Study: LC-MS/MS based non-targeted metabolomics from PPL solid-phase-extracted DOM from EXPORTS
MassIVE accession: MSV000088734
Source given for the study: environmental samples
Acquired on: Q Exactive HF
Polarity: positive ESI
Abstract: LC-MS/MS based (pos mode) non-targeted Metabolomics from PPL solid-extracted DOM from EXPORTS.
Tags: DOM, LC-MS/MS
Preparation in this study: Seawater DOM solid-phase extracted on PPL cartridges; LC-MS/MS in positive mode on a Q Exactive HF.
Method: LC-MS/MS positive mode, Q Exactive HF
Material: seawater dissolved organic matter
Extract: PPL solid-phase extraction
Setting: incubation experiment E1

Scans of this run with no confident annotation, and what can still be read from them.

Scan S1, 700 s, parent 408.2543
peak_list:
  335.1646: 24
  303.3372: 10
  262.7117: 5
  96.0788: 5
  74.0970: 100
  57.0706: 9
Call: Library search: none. Candidate ion formulas, none certain: C26H34NO3+ (70% of fragment height). By mass alone: 74.0970 C4H12N+, 57.0706 C4H9+.

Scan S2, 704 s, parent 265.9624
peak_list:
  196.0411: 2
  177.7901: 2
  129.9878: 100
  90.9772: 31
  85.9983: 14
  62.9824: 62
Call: Reads as inorganic or metal-containing ion.

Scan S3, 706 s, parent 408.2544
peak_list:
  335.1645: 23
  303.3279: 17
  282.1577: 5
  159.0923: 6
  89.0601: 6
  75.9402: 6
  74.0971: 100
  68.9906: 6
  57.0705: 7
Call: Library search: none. Candidate ion formulas, none certain: C26H34NO3+ (59% of fragment height). By mass alone: 159.0923 C10H11N2+, 89.0601 C4H9O2+, 74.0971 C4H12N+, 57.0705 C4H9+.

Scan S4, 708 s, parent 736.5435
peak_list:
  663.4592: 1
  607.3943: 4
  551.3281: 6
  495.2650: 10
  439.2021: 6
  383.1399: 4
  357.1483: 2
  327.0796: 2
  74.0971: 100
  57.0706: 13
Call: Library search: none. No formula scored well. By mass alone: 74.0971 C4H12N+, 57.0706 C4H9+.

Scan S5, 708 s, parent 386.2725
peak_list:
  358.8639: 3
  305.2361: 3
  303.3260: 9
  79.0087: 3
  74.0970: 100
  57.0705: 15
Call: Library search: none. Candidate ion formulas, none certain: C21H40NO3S+ (78% of fragment height). If right, neutral C21H39NO3S, [M+H]+. Under C21H40NO3S+: main product ions: 74.0970 C4H12N+, 57.0705 C4H9+.

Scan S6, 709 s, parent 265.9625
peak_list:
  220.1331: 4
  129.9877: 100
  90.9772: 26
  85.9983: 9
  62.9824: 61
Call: Reads as inorganic or metal-containing ion.

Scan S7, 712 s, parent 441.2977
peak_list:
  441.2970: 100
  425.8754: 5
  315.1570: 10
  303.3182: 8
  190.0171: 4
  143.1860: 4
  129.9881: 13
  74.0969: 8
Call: Tentative composition C26H42NaO4+. A better scan would help confirm this.

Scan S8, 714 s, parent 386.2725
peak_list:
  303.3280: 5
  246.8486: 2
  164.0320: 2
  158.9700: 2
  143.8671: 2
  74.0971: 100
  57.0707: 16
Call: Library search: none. Candidate ion formulas, none certain: C21H40NO3S+ (45% of fragment height). If right, neutral C21H39NO3S, [M+H]+. Under C21H40NO3S+: fragment formulas: 74.0971 C4H12N+, 57.0707 C4H9+.

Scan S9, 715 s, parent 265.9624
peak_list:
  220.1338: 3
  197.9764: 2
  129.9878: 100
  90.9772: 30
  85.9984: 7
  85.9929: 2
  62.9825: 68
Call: Reads as inorganic or metal-containing ion.

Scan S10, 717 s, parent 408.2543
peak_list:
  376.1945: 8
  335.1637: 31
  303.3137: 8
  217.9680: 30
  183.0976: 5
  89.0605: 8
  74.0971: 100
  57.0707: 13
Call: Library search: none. No formula scored well. By mass alone: 89.0605 C4H9O2+, 74.0971 C4H12N+.

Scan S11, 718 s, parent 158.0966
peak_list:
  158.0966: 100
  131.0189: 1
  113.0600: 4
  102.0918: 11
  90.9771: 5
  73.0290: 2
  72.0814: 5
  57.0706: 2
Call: Tentative composition C11H12N+. May be an in-source fragment.

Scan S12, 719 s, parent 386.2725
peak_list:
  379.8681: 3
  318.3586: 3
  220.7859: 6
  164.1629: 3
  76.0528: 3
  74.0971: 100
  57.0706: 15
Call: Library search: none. Candidate ion formulas, none certain: C21H40NO3S+ (60% of fragment height). If right, neutral C21H39NO3S, [M+H]+. Under C21H40NO3S+: fragment formulas: 74.0971 C4H12N+, 57.0706 C4H9+.

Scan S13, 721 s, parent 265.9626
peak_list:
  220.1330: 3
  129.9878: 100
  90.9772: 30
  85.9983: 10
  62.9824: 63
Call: Reads as inorganic or metal-containing ion.

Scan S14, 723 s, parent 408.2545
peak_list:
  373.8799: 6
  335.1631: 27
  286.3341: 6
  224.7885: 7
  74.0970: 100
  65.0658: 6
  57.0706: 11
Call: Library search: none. Candidate ion formulas, none certain: C26H34NO3+ (47% of fragment height). By mass alone: 74.0970 C4H12N+, 57.0706 C4H9+.

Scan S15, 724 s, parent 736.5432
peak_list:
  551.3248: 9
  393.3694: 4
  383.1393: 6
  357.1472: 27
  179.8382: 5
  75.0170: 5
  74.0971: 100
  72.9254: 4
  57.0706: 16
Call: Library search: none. No formula scored well. By mass alone: 74.0971 C4H12N+, 57.0706 C4H9+.

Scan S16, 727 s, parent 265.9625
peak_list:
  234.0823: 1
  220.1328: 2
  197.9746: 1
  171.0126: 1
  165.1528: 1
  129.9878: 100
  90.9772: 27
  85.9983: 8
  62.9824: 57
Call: Reads as inorganic or metal-containing ion.

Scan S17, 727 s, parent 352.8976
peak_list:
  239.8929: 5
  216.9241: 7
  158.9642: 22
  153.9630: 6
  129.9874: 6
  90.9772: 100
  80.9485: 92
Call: Reads as inorganic or metal-containing ion.

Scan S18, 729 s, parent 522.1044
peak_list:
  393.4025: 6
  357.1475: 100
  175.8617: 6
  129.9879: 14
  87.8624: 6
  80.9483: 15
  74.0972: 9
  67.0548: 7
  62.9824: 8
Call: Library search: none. Candidate ion formulas, none certain: C24H22ClN3NaO7+ (58% of fragment height). By mass alone: 74.0972 C4H12N+, 67.0548 C5H7+.

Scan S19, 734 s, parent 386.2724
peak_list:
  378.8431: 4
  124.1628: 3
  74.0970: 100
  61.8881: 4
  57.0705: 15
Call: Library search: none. Candidate ion formulas, none certain: C21H40NO3S+ (71% of fragment height). If right, neutral C21H39NO3S, [M+H]+. Under C21H40NO3S+: fragment formulas: 74.0970 C4H12N+, 57.0705 C4H9+.

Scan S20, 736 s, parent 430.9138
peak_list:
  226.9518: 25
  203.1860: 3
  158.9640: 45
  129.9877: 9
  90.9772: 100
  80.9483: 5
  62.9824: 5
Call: Reads as salt cluster ion (C6H6O12Na7+).

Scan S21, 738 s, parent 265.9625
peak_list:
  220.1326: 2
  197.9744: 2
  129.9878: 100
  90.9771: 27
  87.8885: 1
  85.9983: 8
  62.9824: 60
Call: Reads as inorganic or metal-containing ion.

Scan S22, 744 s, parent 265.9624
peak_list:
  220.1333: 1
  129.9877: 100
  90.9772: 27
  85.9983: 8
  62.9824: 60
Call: Reads as inorganic or metal-containing ion.

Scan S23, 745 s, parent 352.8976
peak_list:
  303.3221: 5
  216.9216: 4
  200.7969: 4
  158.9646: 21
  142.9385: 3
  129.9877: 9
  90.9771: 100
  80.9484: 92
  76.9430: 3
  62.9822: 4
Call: Reads as inorganic or metal-containing ion.

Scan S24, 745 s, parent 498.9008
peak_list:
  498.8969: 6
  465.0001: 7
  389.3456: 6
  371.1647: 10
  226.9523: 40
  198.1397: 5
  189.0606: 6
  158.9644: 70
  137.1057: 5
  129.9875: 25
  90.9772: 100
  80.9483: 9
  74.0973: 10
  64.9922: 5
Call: Reads as salt cluster ion (C7H3O10F6Na6+).

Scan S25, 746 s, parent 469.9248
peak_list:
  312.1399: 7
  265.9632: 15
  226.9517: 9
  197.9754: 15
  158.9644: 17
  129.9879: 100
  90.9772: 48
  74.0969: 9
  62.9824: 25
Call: Reads as inorganic or metal-containing ion.

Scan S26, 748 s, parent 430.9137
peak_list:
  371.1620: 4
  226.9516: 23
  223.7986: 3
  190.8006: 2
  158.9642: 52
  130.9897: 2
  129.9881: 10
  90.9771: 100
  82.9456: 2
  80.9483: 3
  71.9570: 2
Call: Reads as salt cluster ion (C6H6O12Na7+).

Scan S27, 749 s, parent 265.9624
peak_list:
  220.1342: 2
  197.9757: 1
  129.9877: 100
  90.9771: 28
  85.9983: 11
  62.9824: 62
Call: Reads as inorganic or metal-containing ion.

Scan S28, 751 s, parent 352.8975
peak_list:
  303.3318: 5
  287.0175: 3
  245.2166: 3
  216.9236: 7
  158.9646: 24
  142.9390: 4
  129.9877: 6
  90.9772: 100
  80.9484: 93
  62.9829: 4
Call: Reads as inorganic or metal-containing ion.

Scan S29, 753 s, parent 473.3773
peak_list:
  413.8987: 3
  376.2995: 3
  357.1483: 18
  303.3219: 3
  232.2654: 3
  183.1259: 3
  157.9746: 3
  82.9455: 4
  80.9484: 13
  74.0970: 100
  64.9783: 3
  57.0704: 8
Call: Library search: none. Candidate ion formulas, none certain: C26H53N2O3S+ (41% of fragment height). By mass alone: 74.0970 C4H12N+, 57.0704 C4H9+.
